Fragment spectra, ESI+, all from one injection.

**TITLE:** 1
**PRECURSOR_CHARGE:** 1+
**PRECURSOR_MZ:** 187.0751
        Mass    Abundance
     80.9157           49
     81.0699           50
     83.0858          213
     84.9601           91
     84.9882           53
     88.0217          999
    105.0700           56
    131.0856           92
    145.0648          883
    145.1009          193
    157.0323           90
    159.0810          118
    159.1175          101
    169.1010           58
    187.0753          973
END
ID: Ion formula C12H11O2+; adduct and structure open. RT = 197 s

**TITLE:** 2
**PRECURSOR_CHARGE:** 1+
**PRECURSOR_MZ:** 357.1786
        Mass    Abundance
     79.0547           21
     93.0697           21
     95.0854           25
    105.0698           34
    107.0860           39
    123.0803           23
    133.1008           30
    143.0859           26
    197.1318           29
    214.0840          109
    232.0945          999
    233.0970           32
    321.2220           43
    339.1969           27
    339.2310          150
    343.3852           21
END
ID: Formula candidates: C13H30N2O7P+ (score 0.10, explains 65%). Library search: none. RT = 225 s

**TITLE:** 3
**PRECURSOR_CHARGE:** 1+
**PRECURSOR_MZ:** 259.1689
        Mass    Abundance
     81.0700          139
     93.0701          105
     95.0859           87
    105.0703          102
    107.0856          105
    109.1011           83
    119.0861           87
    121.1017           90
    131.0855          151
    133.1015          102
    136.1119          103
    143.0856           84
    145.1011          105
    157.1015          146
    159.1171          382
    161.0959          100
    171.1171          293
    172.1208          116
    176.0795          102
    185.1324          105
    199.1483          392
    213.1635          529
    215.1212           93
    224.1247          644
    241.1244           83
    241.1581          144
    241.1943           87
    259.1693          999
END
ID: Ion formula C17H23O2+; adduct and structure open. RT = 256 s.
Assigned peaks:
81.0700 = C6H9+
93.0701 = C7H9+
95.0859 = C7H11+
105.0703 = C8H9+
107.0856 = C8H11+
109.1011 = C8H13+
119.0861 = C9H11+
121.1017 = C9H13+
131.0855 = C10H11+
133.1015 = C10H13+
143.0856 = C11H11+
145.1011 = C11H13+
157.1015 = C12H13+
159.1171 = C12H15+
161.0959 = C11H13O+ (loss of C6H10O)
171.1171 = C13H15+ (loss of C4H8O2)
185.1324 = C14H17+ (loss of C3H6O2)
199.1483 = C15H19+ (loss of C2H4O2)
213.1635 = C16H21+ (loss of CH2O2)
241.1581 = C17H21O+ (loss of H2O)
259.1693 = C17H23O2+ precursor

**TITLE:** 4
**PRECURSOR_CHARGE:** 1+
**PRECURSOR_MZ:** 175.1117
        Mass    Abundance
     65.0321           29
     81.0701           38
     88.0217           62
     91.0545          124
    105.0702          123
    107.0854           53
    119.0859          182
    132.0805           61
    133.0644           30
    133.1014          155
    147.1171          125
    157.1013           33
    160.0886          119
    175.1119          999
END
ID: Ion formula C12H15O+; adduct and structure open. This scan alone may not settle the call. RT = 324 s.
Assigned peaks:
81.0701 = C6H9+ (loss of C6H6O)
91.0545 = C7H7+ (loss of C5H8O)
105.0702 = C8H9+ (loss of C4H6O)
107.0854 = C8H11+ (loss of C4H4O)
119.0859 = C9H11+ (loss of C3H4O)
133.0644 = C9H9O+ (loss of C3H6)
133.1014 = C10H13+ (loss of C2H2O)
147.1171 = C11H15+ (loss of CO)
157.1013 = C12H13+ (loss of H2O)
160.0886 = C11H12O+•
175.1119 = C12H15O+ precursor

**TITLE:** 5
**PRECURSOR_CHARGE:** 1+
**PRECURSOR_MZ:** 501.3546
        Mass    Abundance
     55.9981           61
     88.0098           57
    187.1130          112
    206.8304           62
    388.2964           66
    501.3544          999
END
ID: Ion formula probably C29H50NaO5+. This scan alone may not settle the call. RT = 415 s

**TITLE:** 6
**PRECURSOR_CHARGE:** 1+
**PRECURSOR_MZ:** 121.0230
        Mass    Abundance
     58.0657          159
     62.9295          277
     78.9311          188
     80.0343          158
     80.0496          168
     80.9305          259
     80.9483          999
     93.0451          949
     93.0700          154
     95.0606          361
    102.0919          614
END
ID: No confident formula. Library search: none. RT = 711 s

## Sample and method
Organism: Rattus norvegicus
MS platform: Q Exactive
Preparation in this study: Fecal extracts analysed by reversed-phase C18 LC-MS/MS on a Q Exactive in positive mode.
Treatment: control diet
Setting: chronic disruption of rhythms
Material: feces
Data set: ONR Primary - Rat - fecal
